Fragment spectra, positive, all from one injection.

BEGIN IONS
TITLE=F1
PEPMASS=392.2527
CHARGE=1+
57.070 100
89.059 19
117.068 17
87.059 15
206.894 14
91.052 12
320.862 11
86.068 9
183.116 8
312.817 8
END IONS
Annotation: Ion C21H34N3O4+, likely [M+H]+ of C21H33N3O4; structure open. This scan alone may not settle the call. Elutes at 122 s.
Structure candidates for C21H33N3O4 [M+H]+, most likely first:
CC(C)(C)C(=O)Nc1cc(NC(=O)C(C)(C)C)c(O)c(NC(=O)C(C)(C)C)c1 (in silico), p=12%
something else, p=88%
Peak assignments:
m/z 57.070 C4H9+
m/z 183.116 C14H15+

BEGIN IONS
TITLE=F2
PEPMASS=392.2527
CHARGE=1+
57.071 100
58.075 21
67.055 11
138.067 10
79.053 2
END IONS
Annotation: Ion C21H34N3O4+, likely [M+H]+ of C21H33N3O4; structure open. This scan alone may not settle the call. Elutes at 122 s.
Structure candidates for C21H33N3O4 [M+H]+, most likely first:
CC(C)(C)C(=O)Nc1cc(NC(=O)C(C)(C)C)c(O)c(NC(=O)C(C)(C)C)c1 (in silico), p=12%
something else, p=88%
Peak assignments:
m/z 57.071 C4H9+
m/z 138.067 C6H8N3O+

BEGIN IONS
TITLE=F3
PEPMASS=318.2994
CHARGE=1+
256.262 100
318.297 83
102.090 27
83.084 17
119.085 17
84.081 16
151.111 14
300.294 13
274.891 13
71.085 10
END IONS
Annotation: By mass alone: 84.081 C5H10N+, 71.085 C5H11+. Elutes at 122 s.

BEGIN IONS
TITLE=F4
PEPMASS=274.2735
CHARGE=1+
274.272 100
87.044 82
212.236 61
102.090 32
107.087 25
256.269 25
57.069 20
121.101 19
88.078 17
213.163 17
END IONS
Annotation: Ion formula C16H36NO2+; adduct and structure open. Elutes at 123 s.
Structure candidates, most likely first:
Palmitic acid, CCCCCCCCCCCCCCCC(=O)O as [M+NH4]+, p=30%
Lauryldiethanolamine, CCCCCCCCCCCCN(CCO)CCO as [M+H]+, p=11%
something else, p=59%
Peak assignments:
m/z 57.069 C4H9+
m/z 87.044 C4H7O2+
m/z 121.101 C9H13+
m/z 212.236 C14H30N+ (loss of C2H6O2)
m/z 274.272 precursor

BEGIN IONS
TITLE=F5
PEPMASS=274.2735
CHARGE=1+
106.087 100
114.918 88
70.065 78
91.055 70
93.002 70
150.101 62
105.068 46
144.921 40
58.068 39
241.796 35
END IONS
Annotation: Ion formula C16H36NO2+; adduct and structure open. Some main peaks are unassigned, so the spectrum may be mixed. Elutes at 123 s.

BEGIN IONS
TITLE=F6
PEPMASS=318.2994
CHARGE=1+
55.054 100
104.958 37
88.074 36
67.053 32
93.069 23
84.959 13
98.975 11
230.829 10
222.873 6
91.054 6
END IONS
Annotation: Tentative composition C18H40NO3+. This scan alone may not settle the call. Elutes at 123 s.

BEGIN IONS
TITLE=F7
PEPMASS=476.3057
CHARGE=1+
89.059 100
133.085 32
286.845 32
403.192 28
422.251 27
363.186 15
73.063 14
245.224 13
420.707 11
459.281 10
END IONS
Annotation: Likely decaethylene glycol, OCCOCCOCCOCCOCCOCCOCCOCCOCCOCCO (C20H42O11, [M+NH4]+). Likely class: Organooxygen compounds. Elutes at 123 s.
Structure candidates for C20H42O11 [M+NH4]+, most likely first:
decaethylene glycol, OCCOCCOCCOCCOCCOCCOCCOCCOCCOCCO, p=83%
something else, p=17%
Peak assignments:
m/z 89.059 C4H9O2+ from *CCOCCO
m/z 133.085 C6H13O3+ from *CCOCCOCCO
m/z 459.281 C20H43O11+ (loss of NH3)

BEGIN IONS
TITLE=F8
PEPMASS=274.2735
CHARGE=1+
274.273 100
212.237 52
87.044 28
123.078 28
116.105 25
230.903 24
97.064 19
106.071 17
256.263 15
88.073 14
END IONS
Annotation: Ion C16H36NO2+, likely [M+H]+ of C16H35NO2; structure open. Elutes at 124 s.

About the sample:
Sample origin: Tunicata
Mass spectrometer: 6545 Q-TOF LC/MS
Preparation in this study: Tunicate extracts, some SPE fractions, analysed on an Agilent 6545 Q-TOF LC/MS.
Sample: material: tunicate; method: Agilent 6545 Q-TOF LC/MS
Data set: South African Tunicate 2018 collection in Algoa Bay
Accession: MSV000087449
